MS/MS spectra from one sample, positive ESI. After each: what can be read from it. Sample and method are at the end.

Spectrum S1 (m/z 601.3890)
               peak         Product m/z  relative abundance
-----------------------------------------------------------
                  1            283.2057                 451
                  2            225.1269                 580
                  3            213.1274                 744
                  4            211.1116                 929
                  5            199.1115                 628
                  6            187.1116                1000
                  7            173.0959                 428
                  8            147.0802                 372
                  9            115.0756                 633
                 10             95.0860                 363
By mass alone: 115.0756 C6H11O2+, 95.0860 C7H11+. Eluted at 326 s.

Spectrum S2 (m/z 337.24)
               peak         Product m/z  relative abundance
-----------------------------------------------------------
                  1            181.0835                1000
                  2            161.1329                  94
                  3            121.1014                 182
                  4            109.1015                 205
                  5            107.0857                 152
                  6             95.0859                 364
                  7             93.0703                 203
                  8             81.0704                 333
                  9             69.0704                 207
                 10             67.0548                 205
By mass alone: 161.1329 C12H17+, 109.1015 C8H13+, 107.0857 C8H11+, 95.0859 C7H11+, 93.0703 C7H9+, 81.0704 C6H9+, 69.0704 C5H9+, 67.0548 C5H7+. Eluted at 327 s.

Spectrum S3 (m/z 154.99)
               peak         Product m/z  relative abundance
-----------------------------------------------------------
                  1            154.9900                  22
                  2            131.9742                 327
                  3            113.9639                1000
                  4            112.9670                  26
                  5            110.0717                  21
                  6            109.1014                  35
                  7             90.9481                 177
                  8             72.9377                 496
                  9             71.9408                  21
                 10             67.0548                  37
Likely inorganic or metal-containing ion. Confidence 0.80. Eluted at 327 s.

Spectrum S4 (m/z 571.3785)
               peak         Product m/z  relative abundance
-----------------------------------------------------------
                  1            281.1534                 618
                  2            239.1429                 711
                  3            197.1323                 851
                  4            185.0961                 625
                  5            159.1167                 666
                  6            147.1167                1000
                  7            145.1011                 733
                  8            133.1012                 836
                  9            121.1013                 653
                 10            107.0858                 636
By mass alone: 107.0858 C8H11+. Eluted at 328 s.

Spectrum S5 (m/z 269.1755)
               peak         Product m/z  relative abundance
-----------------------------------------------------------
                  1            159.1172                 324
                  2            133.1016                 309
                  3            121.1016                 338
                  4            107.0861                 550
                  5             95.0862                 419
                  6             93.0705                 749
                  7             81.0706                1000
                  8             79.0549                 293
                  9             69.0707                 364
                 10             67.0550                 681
By mass alone: 107.0861 C8H11+, 95.0862 C7H11+, 93.0705 C7H9+, 81.0706 C6H9+, 79.0549 C6H7+. Eluted at 329 s.

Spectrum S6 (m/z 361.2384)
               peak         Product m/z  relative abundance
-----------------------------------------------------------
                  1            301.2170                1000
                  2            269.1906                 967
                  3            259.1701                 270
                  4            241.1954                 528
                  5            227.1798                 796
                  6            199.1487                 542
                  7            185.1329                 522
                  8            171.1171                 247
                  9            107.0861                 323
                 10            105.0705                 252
By mass alone: 171.1171 C13H15+, 107.0861 C8H11+, 105.0705 C8H9+. Eluted at 329 s.

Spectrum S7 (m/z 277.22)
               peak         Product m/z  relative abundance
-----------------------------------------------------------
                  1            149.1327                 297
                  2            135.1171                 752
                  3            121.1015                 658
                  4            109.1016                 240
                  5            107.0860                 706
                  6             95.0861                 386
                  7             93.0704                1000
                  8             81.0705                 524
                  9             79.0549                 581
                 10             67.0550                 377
By mass alone: 67.0550 C5H7+. Eluted at 330 s.

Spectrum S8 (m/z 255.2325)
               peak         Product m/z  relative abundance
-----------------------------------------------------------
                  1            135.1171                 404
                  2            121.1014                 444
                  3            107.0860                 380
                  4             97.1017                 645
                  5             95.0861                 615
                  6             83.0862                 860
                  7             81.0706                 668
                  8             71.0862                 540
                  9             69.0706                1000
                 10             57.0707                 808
By mass alone: 97.1017 C7H13+, 95.0861 C7H11+, 83.0862 C6H11+, 81.0706 C6H9+, 71.0862 C5H11+, 69.0706 C5H9+. Eluted at 330 s.

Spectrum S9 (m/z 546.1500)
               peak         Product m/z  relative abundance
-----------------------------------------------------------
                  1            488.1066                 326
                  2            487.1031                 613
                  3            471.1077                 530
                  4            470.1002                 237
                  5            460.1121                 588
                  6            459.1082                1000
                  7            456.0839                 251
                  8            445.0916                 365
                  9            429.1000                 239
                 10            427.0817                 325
Tentative composition C30H25O10+. What was isolated is the M+1 isotope of that ion. Confidence 0.65. Eluted at 330 s.

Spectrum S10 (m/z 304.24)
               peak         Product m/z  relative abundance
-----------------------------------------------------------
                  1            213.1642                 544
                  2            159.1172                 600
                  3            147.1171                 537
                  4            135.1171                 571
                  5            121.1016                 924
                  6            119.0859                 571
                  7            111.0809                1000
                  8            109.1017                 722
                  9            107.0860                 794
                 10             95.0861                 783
By mass alone: 119.0859 C9H11+, 111.0809 C7H11O+, 109.1017 C8H13+, 107.0860 C8H11+, 95.0861 C7H11+. Eluted at 331 s.

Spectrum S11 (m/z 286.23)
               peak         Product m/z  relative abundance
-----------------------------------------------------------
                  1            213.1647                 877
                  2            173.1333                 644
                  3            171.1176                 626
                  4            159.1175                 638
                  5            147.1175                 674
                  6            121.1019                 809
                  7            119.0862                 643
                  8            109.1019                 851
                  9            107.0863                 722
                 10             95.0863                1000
By mass alone: 173.1333 C13H17+, 171.1176 C13H15+, 119.0862 C9H11+, 109.1019 C8H13+, 107.0863 C8H11+, 95.0863 C7H11+. Eluted at 331 s.

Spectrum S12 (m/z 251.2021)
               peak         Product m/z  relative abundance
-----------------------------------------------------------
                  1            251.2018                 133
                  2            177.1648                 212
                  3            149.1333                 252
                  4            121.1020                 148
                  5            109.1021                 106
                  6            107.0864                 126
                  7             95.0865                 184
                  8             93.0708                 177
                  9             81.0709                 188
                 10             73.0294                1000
By mass alone: 149.1333 C11H17+. Eluted at 332 s.

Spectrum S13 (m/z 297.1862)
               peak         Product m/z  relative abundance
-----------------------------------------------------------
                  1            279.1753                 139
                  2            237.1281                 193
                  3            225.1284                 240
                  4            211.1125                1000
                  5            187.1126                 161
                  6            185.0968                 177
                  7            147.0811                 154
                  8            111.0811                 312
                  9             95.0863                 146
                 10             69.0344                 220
By mass alone: 111.0811 C7H11O+, 95.0863 C7H11+. Eluted at 332 s.

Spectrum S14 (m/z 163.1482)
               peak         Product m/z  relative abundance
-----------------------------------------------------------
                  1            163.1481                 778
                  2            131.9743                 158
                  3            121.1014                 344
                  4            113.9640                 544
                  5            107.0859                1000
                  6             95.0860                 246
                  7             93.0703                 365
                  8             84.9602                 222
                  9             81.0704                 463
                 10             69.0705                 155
By mass alone: 107.0859 C8H11+, 95.0860 C7H11+, 93.0703 C7H9+, 81.0704 C6H9+, 69.0705 C5H9+. Eluted at 334 s.

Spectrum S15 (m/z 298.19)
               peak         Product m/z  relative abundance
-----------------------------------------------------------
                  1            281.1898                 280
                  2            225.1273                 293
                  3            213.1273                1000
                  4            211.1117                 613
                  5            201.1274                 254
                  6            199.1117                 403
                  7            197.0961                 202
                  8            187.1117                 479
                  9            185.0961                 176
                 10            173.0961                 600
No confident match or formula. Eluted at 336 s.

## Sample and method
Organism or sample type: Euphorbiaceae
MS platform: Q-Exactive Plus
Preparation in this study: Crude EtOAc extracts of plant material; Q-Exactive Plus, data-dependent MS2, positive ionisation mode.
Setting: New Caledonia
Method: Q-Exactive Plus, ddMS2, positive mode
Extract: ethyl acetate
Material: plant crude extract
Title: New Caledonian Euphorbiaceae part1
Keywords: euphorbiaceae, new-caledonia
